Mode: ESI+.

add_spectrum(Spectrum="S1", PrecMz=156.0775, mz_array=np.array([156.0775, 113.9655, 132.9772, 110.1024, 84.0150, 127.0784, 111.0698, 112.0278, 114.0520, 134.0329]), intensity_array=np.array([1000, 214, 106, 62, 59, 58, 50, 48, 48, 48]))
Tentative composition C6H10N3O2+. This scan alone may not settle the call. RT 2.5 min.

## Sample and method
MS platform: maXis
Preparation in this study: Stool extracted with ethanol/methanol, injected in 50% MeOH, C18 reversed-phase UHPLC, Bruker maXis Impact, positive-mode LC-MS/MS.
Run type: pooled QC
Data set: CMI - UVA Fecal Metabolomics 10.11.2018
Repository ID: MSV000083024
